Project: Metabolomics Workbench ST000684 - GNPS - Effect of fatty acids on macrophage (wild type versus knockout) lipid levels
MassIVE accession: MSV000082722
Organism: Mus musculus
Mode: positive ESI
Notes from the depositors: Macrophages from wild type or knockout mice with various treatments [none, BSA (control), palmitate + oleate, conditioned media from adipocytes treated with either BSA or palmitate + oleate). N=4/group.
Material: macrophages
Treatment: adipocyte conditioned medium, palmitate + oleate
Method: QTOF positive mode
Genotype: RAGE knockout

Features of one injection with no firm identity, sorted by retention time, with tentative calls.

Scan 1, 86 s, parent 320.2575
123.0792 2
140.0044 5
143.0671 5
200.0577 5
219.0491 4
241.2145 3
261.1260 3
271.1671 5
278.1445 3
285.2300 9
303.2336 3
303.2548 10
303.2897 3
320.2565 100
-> Ion formula C20H34NO2+; adduct and structure open.

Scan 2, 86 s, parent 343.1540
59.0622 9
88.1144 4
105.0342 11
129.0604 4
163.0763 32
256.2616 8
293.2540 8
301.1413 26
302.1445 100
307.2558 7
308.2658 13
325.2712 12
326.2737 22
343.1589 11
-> Ion formula probably C20H23O5+.

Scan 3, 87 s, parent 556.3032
117.0717 2
133.0881 5
171.1206 2
177.1164 2
283.1667 3
301.1398 3
371.2289 21
413.9685 3
415.2853 100 C26H39O4+
453.1722 3
498.2679 2
498.3424 9
539.4041 3
556.3024 87 C28H47NO8P+ precursor
-> Ion formula probably C28H47NO8P+.

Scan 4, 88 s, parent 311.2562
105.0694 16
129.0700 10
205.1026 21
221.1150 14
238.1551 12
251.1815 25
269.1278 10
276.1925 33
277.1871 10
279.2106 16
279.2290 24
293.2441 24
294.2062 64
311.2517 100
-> Ion formula probably C19H35O3+. A better scan would help confirm this.

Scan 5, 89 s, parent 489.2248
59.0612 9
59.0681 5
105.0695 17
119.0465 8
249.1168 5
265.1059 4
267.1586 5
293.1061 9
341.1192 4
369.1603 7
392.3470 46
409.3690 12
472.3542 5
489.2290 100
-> Fragments with one fitting formula: 105.0695 C8H9+, 59.0612 C2H7N2+.

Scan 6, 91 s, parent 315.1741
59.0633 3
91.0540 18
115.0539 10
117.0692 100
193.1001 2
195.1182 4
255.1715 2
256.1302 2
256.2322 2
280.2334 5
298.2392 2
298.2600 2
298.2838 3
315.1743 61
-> Candidate ion formulas, none certain: C23H23O+ (45% of fragment height). Fragments with one fitting formula: 117.0692 C9H9+, 115.0539 C9H7+, 91.0540 C7H7+. Possible markers: 91.0540 (benzyl or tropylium).

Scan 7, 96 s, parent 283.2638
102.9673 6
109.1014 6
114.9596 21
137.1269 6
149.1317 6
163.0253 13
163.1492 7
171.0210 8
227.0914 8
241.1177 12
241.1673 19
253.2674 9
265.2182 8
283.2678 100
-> Ion formula probably C18H35O2+. A better scan would help confirm this.

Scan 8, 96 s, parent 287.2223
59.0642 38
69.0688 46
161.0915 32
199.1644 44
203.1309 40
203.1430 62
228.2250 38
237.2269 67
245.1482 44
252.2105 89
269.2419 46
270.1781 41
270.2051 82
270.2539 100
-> Ion formula probably C16H31O4+. A better scan would help confirm this.

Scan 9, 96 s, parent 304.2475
69.0714 26
111.1172 78 C8H15+
113.0602 21 C6H9O2+
121.1019 7 C9H13+
199.1693 100 C12H23O2+
219.2093 8
255.1923 34
255.2303 20
269.1750 5
269.2532 17
286.1674 8
287.2220 71 C16H31O4+ loss of NH3
287.2681 5
304.2486 42 C16H34NO4+ precursor
-> [M+NH4]+ of C16H30O4, probably 2,2,4-Trimethyl-1,3-pentadienol diisobutyrate, CC(C)C(=O)OCC(C)(C)C(OC(=O)C(C)C)C(C)C. Class: Carboxylic acids and derivatives.
Possible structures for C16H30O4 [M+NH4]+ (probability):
  2,2,4-Trimethyl-1,3-pentadienol diisobutyrate, CC(C)C(=O)OCC(C)(C)C(OC(=O)C(C)C)C(C)C, p=0.84
  not listed, p=0.16

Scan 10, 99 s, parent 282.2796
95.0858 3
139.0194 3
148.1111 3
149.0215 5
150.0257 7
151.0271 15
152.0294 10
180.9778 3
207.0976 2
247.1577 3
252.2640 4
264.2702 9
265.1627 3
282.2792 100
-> Ion formula probably C18H36NO+. May be an in-source fragment.

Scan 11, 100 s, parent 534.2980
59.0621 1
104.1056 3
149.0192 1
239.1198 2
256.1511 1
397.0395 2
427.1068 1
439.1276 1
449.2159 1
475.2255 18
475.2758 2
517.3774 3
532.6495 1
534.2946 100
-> Mass differences fit C3H9N to 475.2255. Fragments with one fitting formula: 104.1056 C5H14NO+. Possible markers: 104.1056 (choline).

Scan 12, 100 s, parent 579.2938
282.2780 2
283.2777 1
300.1839 1
300.2990 2
301.0738 1
301.1401 100 C16H22NaO4+
301.1931 2
325.2307 4
579.2886 21 C32H44NaO8+ precursor
-> Ion formula probably C32H44NaO8+. A better scan would help confirm this.

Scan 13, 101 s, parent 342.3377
283.2635 100 C18H35O2+ loss of C3H9N
301.1413 73
307.2734 1
324.3438 1
325.2717 3
342.3368 94 C21H44NO2+ precursor
-> Tentatively hexadecanoylcholine, CCCCCCCCCCCCCCCC(=O)OCC[N+](C)(C)C or a related isomer (C21H44NO2, [M]+).
Possible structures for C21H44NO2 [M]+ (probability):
  hexadecanoylcholine, CCCCCCCCCCCCCCCC(=O)OCC[N+](C)(C)C, p=0.53
  not listed, p=0.47

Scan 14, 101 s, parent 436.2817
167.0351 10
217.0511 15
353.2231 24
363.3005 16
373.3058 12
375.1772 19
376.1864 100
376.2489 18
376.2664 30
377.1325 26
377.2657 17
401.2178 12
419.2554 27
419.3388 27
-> Ion formula C21H43NO6P+; adduct and structure open. Another ion of the same compound would help confirm this.

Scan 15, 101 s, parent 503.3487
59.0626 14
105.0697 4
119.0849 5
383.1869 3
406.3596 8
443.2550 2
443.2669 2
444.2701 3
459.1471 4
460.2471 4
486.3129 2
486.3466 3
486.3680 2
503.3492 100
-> Fragments with one fitting formula: 119.0849 C9H11+, 105.0697 C8H9+.

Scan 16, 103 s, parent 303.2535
57.0718 8
95.0828 7
211.2055 25 C14H27O+ loss of C3H8O3
229.2139 7 C14H29O2+ loss of C3H6O2
254.2188 24
255.2868 9
268.2747 7
285.1689 18
285.1909 7
285.2397 100 C17H33O3+ loss of H2O
285.2973 32
286.1694 8
286.2428 32
303.2508 36 C17H35O4+ precursor
-> Tentatively the lipid MG 14:0 (C17H34O4, [M+H]+).

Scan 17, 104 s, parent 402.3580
88.1134 1
268.1641 2
283.2621 72 C18H35O2+
335.2938 3
342.2048 1
343.1949 30
344.2050 1
353.2699 3
367.2746 1
367.3224 3 C23H43O3+ loss of H2O + NH3
385.1948 1
385.2264 1
385.3035 4
402.3585 100 C23H48NO4+ precursor
-> Ion formula probably C23H48NO4+. A better scan would help confirm this.

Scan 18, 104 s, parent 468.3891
89.0601 5
133.0860 8
177.1146 4
195.1212 2
257.2431 3
283.1763 24 C12H27O7+
301.2723 1
341.2253 2
342.2095 3
363.2986 1
407.3368 1
433.3335 1
451.3596 60 C24H51O7+ loss of NH3
468.3879 100 C24H54NO7+ precursor
-> Tentatively Hexaethylene glycol monododecyl ether, CCCCCCCCCCCCOCCOCCOCCOCCOCCOCCO or a related isomer (C24H50O7, [M+NH4]+).
Possible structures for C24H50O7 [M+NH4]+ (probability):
  Hexaethylene glycol monododecyl ether, CCCCCCCCCCCCOCCOCCOCCOCCOCCOCCO, p=0.35
  CCCCCCCCCCC(C)OCCOCCOCCOCCOCCOCCO (in silico), p=0.04
  CCCCCCCC(CCCC)OCCOCCOCCOCCOCCOCCO, p=0.03
  not listed, p=0.58

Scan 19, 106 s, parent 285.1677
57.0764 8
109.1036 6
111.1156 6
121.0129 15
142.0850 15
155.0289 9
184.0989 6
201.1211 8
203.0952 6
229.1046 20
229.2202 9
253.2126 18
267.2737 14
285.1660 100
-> Mass differences fit C4H8 to 229.1046. Fragments with one fitting formula: 111.1156 C8H15+.

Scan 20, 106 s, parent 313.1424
59.0643 2
65.0397 3
91.0546 81 C7H7+
95.0842 1
109.1024 1
110.0592 2
121.0290 3
149.0233 100 C8H5O3+
205.0865 29 C12H13O3+
239.0693 4 C15H11O3+ loss of C4H10O
277.2492 1
281.2493 2
295.2256 2
313.1450 39 C19H21O4+ precursor
-> Likely Benzyl butyl phthalate, CCCCOC(=O)c1ccccc1C(=O)OCc1ccccc1 or a close isomer (C19H20O4, [M+H]+).
Possible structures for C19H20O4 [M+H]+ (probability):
  Benzyl butyl phthalate, CCCCOC(=O)c1ccccc1C(=O)OCc1ccccc1, p=0.45
  not listed, p=0.55

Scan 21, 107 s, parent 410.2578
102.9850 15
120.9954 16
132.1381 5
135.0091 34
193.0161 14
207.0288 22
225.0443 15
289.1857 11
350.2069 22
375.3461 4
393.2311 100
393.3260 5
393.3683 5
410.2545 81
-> Mass differences fit NH3 to 393.2311. Fragments with one fitting formula: 132.1381 C7H18NO+.

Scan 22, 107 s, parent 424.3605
57.0713 2
89.0605 6
113.1321 2
133.0858 12
149.0223 11
155.0091 6
167.0329 2
177.1117 6
239.1492 25 C10H23O6+
257.2477 2
407.2666 17
407.3357 100 C22H47O6+ loss of NH3
407.3793 3
424.3633 87 C22H50NO6+ precursor
-> Likely Laureth-5, CCCCCCCCCCCCOCCOCCOCCOCCOCCO or a close isomer (C22H46O6, [M+NH4]+).
Possible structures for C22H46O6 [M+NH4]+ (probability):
  Laureth-5, CCCCCCCCCCCCOCCOCCOCCOCCOCCO, p=0.44
  CCCCCCCCCCC(C)OCCOCCOCCOCCOCCO, p=0.04
  not listed, p=0.52

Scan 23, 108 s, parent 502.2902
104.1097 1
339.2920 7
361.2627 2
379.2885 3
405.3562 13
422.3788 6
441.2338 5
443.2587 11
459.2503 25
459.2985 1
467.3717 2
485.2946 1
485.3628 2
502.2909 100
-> Ion formula probably C23H46NNaO7P+. A better scan would help confirm this.

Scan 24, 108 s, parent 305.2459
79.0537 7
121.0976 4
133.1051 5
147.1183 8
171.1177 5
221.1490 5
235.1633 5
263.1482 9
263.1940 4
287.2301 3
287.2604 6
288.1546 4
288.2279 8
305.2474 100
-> Ion formula probably C20H33O2+.

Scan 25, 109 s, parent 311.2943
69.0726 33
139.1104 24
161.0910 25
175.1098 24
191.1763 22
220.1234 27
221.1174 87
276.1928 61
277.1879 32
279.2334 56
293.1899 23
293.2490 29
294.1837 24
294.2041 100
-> Ion formula probably C20H39O2+.

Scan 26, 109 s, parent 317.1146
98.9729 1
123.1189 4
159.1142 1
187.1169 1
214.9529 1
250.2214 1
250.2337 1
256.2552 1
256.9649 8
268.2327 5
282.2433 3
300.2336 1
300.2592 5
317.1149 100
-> Ion formula probably C16H22KO4+. Another ion of the same compound would help confirm this.

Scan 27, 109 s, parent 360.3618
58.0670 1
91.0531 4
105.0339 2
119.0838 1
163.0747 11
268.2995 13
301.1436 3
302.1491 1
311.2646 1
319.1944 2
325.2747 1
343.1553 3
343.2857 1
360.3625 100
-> [M]+ of C25H46N: Cetalkonium, CCCCCCCCCCCCCCCC[N+](C)(C)Cc1ccccc1, or an isomer much like it.

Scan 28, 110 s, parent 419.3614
81.0705 1 C6H9+
123.1167 5 C9H15+
127.1489 1 C9H19+
149.0199 3
280.2230 1
293.1704 2
318.2729 3
346.2735 26 C22H36NO2+ loss of C4H11N
358.1713 1
359.1734 6
361.1696 3
378.1316 2
383.3325 2
419.3615 100 C26H47N2O2+ precursor
-> Ion formula probably C26H47N2O2+.
Possible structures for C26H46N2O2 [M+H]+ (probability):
  CCCCCCCCCCCCC1=CC(=O)CN(C2CC(C)(C)NC(C)(C)C2)C1=O, p=0.21
  not listed, p=0.79

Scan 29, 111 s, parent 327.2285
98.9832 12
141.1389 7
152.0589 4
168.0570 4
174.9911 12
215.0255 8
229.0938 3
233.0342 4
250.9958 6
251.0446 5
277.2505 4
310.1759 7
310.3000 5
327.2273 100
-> Ion formula probably C20H32NaO2+. Another ion of the same compound would help confirm this.
